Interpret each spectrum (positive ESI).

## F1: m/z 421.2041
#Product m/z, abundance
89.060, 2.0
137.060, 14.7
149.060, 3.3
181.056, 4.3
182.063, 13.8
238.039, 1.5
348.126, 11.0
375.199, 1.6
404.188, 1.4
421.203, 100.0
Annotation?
Tentative composition C17H34NaO10+. Another ion of the same compound would help confirm this. Eluted at 2.8 min.

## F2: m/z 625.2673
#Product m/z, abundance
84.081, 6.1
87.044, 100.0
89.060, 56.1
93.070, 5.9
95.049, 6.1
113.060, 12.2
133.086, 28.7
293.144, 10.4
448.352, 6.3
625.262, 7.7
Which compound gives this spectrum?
Candidate ion formulas, none certain: C33H42N2O8P+, score 0.62. The first would be C33H41N2O8P as [M+H]+. Assuming C33H42N2O8P+: fragment formulas: 113.060 C6H9O2+, 95.049 C6H7O+, 93.070 C7H9+, 87.044 C4H7O2+, 84.081 C5H10N+. Eluted at 3.0 min.

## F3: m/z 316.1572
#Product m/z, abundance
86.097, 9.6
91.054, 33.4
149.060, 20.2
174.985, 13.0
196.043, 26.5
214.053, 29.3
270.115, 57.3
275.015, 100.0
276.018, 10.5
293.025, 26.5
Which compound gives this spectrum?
Losses from the precursor: C2H6O to 270.115. By mass alone: 91.054 C7H7+, 86.097 C5H12N+. Commonly read as 91.054 (benzyl or tropylium), though other structures fit. Eluted at 2.8 min.

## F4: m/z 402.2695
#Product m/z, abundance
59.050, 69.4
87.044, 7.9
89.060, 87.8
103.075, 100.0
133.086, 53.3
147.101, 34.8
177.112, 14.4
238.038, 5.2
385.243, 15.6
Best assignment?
Tentatively COCCOCCOCCOCCOCCOCCOCCOCCO (C17H36O9, [M+NH4]+). Class: Organooxygen compounds. Confidence 0.69. Eluted at 2.8 min.
Structure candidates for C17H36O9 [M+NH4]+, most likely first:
- COCCOCCOCCOCCOCCOCCOCCOCCO 0.69
- other 0.31
Annotated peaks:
- 385.243 = C17H37O9+
- 177.112 = C8H17O4+
- 147.101 = C7H15O3+
- 103.075 = C5H11O2+
- 89.060 = C4H9O2+
- 87.044 = C4H7O2+
- 59.050 = C3H7O+

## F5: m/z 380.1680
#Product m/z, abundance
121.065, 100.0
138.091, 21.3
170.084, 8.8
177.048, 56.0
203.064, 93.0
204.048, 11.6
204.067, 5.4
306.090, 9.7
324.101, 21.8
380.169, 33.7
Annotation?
Tentative composition C19H26NO7+. This scan alone may not settle the call. Some main peaks are unassigned, so the spectrum may be mixed. Eluted at 2.9 min.

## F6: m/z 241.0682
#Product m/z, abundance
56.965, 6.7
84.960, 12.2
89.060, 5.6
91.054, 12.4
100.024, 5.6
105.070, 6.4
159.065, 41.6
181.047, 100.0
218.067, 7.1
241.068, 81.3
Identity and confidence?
Tentatively triacetin, CC(=O)OCC(COC(C)=O)OC(C)=O (C9H14O6, [M+Na]+). Confidence 0.57. Eluted at 2.9 min.
Structure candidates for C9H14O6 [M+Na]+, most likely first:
- triacetin, CC(=O)OCC(COC(C)=O)OC(C)=O 0.57
- other 0.43
Annotated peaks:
- 241.068 = C9H14NaO6+ (precursor)
- 181.047 = C7H10NaO4+
- 159.065 = C7H11O4+
- 105.070 = C8H9+
- 91.054 = C7H7+
- 89.060 = C4H9O2+

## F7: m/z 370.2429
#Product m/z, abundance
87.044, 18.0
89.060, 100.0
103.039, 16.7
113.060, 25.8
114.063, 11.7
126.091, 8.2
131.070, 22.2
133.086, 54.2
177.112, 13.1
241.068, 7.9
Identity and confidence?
Tentative composition C16H36NO8+. Confidence 0.72. Eluted at 2.9 min.
Annotated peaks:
- 177.112 = C8H17O4+
- 131.070 = C6H11O3+
- 126.091 = C7H12NO+
- 113.060 = C6H9O2+
- 103.039 = C4H7O3+
- 89.060 = C4H9O2+
- 87.044 = C4H7O2+

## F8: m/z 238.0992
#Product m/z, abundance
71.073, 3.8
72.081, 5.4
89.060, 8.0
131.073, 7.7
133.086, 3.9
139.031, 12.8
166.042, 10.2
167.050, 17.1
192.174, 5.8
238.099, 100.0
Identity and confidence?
Tentatively Radafaxine, CC1NC(C)(C)COC1(O)c1cccc(Cl)c1 (C13H18ClNO2, [M+H-H2O]+). Class: Oxazinanes. Confidence 0.64. Eluted at 2.9 min.
Structure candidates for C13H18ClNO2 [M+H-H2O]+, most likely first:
- Radafaxine, CC1NC(C)(C)COC1(O)c1cccc(Cl)c1 0.64
- hydroxybupropion, CC(NC(C)(C)CO)C(=O)c1cccc(Cl)c1 0.23
- other 0.13
Annotated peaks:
- 238.099 = C13H17ClNO+ (precursor)
- 167.050 = C9H10ClN+•
- 166.042 = C9H9ClN+
- 139.031 = C8H8Cl+
- 131.073 = C9H9N+•
- 72.081 = C4H10N+

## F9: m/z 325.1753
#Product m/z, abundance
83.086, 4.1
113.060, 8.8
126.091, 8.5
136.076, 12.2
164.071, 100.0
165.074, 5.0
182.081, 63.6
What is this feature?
Composition C16H25N2O5+; not identified further. This scan alone may not settle the call. Confidence 0.94. Eluted at 2.8 min.
Annotated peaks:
- 182.081 = C9H12NO3+
- 164.071 = C9H10NO2+
- 136.076 = C8H10NO+
- 126.091 = C7H12NO+
- 113.060 = C6H9O2+
- 83.086 = C6H11+

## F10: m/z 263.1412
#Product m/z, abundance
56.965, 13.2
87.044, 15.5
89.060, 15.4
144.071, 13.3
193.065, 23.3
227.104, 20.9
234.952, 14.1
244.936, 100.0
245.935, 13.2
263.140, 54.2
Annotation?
By mass alone: 89.060 C4H9O2+, 87.044 C4H7O2+. Commonly read as 89.060 (polyethylene glycol unit), though other structures fit. Eluted at 2.9 min.

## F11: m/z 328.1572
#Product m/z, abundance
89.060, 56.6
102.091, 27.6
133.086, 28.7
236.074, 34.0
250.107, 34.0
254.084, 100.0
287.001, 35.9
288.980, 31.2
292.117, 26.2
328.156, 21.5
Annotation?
Tentative composition C16H26NO4S+. Confidence 0.59. Eluted at 2.8 min.
Annotated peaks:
- 328.156 = C16H26NO4S+ (precursor)
- 254.084 = C12H16NO3S+
- 250.107 = C13H16NO4+
- 102.091 = C5H12NO+

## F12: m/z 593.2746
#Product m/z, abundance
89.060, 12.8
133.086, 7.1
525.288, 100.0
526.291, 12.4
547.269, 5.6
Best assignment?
Candidate ion formulas, none certain: C29H46NaO9S+, score 0.17. By mass alone: 89.060 C4H9O2+. Eluted at 2.9 min.

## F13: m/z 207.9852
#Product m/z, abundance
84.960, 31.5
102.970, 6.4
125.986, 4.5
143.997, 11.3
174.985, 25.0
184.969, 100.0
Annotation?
Likely inorganic or metal-containing ion. Confidence 0.80. Eluted at 2.9 min.

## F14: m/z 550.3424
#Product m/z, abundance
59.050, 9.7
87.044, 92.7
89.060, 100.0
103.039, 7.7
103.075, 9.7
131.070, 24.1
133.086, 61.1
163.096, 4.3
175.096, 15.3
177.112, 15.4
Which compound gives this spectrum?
Likely formula C23H48O13 ([M+NH4]+, ion C23H52NO13+). Confidence 0.88. Eluted at 2.9 min.
Annotated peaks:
- 177.112 = C8H17O4+
- 175.096 = C8H15O4+
- 163.096 = C7H15O4+
- 131.070 = C6H11O3+
- 103.075 = C5H11O2+
- 103.039 = C4H7O3+
- 89.060 = C4H9O2+
- 87.044 = C4H7O2+
- 59.050 = C3H7O+

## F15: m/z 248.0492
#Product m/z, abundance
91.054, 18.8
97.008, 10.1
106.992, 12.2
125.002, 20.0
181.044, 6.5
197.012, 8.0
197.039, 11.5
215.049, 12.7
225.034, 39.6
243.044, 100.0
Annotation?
By mass alone: 91.054 C7H7+. Commonly read as 91.054 (benzyl or tropylium), though other structures fit. Eluted at 2.9 min.

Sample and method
Sample origin: Homo sapiens
Instrument: Q Exactive
Study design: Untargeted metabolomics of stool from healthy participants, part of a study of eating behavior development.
Extract: ethanol-water (9:1)
Clinical group: healthy
Material: stool
Method: C18 RP-UHPLC, Q Exactive, positive mode
Data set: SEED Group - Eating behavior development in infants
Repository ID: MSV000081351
